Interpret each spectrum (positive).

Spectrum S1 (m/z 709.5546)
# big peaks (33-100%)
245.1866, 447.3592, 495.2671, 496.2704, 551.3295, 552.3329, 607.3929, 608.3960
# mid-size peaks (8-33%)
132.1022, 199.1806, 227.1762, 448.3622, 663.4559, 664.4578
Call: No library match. No confident formula. Fragments with one fitting formula: 132.1022 C6H14NO2+. Eluted at 8.6 min.

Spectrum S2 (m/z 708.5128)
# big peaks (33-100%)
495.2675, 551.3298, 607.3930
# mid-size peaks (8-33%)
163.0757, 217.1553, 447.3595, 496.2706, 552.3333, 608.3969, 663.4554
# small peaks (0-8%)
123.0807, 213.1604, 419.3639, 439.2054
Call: Ion formula probably C37H75NO9P+. This scan alone may not settle the call. Eluted at 8.5 min.

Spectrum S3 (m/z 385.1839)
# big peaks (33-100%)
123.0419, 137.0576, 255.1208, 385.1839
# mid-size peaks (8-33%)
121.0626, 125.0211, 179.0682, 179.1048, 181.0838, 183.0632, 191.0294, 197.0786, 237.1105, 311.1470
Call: Ion formula probably C17H30NaO8+. Eluted at 10.8 min.
Peaks:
- 121.0626 = C6H10NaO+
- 123.0419 = C5H8NaO2+
- 125.0211 = C4H6NaO3+
- 137.0576 = C6H10NaO2+
- 179.0682 = C8H12NaO3+
- 179.1048 = C9H16NaO2+
- 181.0838 = C8H14NaO3+
- 183.0632 = C7H12NaO4+
- 197.0786 = C8H14NaO4+ (C9H16O4 lost)
- 237.1105 = C11H18NaO4+ (C6H12O4 lost)
- 255.1208 = C11H20NaO5+ (C6H10O3 lost)
- 311.1470 = C14H24NaO6+ (C3H6O2 lost)
- 385.1839 = precursor

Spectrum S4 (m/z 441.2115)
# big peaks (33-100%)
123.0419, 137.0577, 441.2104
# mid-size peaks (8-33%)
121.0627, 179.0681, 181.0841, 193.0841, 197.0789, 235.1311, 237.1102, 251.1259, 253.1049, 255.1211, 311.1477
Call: Likely formula C20H34O9 ([M+Na]+, ion C20H34NaO9+). Eluted at 10.8 min.
Peaks:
- 121.0627 = C6H10NaO+
- 123.0419 = C5H8NaO2+
- 137.0577 = C6H10NaO2+
- 179.0681 = C8H12NaO3+
- 181.0841 = C8H14NaO3+
- 193.0841 = C9H14NaO3+
- 197.0789 = C8H14NaO4+
- 235.1311 = C12H20NaO3+
- 237.1102 = C11H18NaO4+
- 251.1259 = C12H20NaO4+ (C8H14O5 lost)
- 253.1049 = C11H18NaO5+ (C9H16O4 lost)
- 255.1211 = C11H20NaO5+ (C9H14O4 lost)
- 441.2104 = precursor

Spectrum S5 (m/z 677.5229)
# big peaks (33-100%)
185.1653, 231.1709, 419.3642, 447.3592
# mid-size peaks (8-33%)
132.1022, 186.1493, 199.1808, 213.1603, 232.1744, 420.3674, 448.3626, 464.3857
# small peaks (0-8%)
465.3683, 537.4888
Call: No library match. Candidate ion formulas, none certain: C36H74N2O7P+, score 0.31. Fragments with one fitting formula: 132.1022 C6H14NO2+. Eluted at 8.5 min.

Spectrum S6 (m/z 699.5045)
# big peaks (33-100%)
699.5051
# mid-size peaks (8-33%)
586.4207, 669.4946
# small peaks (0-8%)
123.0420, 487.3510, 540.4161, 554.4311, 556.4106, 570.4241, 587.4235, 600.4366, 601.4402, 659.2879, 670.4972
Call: Ion formula probably C38H68N4NaO6+. Eluted at 8.6 min.
Peaks:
- 123.0420 = C5H8NaO2+
- 669.4946 = C37H66N4NaO5+ (CH2O lost)
- 699.5051 = precursor

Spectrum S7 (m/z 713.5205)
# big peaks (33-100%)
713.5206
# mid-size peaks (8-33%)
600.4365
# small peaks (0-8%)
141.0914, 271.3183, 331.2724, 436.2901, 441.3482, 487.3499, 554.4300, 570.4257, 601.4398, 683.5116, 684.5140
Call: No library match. No confident formula. Mass differences fit CH2O to 683.5116. Fragments with one fitting formula: 141.0914 C8H13O2+. Eluted at 8.6 min.

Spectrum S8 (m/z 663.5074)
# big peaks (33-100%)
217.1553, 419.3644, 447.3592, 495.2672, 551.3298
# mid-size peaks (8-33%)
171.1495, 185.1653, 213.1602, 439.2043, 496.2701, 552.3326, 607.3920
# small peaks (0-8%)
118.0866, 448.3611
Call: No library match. No confident formula. Fragments with one fitting formula: 171.1495 C9H19N2O+, 118.0866 C5H12NO2+. Eluted at 8.5 min.

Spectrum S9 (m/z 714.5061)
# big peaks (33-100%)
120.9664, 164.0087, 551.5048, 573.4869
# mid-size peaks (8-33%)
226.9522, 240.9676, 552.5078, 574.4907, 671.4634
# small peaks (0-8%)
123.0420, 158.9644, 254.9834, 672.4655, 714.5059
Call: Tentatively the lipid PE 32:0 (C37H74NO8P, [M+Na]+). Eluted at 10.8 min.
Peaks:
- 123.0420 = C5H8NaO2+
- 164.0087 = C2H8NNaO4P+
- 551.5048 = C35H67O4+ (C2H7NNaO4P lost)
- 573.4869 = C35H66NaO4+ (C2H8NO4P lost)
- 671.4634 = C35H69NaO8P+ (C2H5N lost)
- 714.5059 = precursor

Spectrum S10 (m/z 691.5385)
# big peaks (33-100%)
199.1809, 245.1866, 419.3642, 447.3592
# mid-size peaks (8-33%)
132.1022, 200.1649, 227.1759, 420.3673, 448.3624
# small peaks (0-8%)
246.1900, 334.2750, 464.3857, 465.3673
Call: Ion formula probably C39H71N4O6+. Eluted at 8.6 min.
Peaks:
- 132.1022 = C6H14NO2+
- 199.1809 = C11H23N2O+
- 200.1649 = C11H22NO2+
- 227.1759 = C12H23N2O2+
- 245.1866 = C12H25N2O3+
- 334.2750 = C21H36NO2+
- 419.3642 = C26H47N2O2+
- 447.3592 = C27H47N2O3+
- 464.3857 = C27H50N3O3+

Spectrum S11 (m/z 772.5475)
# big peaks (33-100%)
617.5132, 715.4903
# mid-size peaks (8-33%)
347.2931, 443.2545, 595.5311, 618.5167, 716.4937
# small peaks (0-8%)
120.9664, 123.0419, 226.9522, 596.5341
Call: Ion formula probably C40H80NNaO9P+. Eluted at 10.8 min.
Peaks:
- 443.2545 = C21H41NaO6P+
- 715.4903 = C37H73NaO9P+ (C3H7N lost)

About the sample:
Organism or sample type: Streptomyces sp.
Mass spectrometer: Q Exactive
Study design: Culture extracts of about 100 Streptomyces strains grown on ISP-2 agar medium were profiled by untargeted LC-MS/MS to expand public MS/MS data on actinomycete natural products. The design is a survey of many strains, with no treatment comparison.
Run details: extract: methanol; time: 14 days; material: culture extract; method: C18 reversed phase, positive mode DDA, Q Exactive; medium: ISP-2 agar
Data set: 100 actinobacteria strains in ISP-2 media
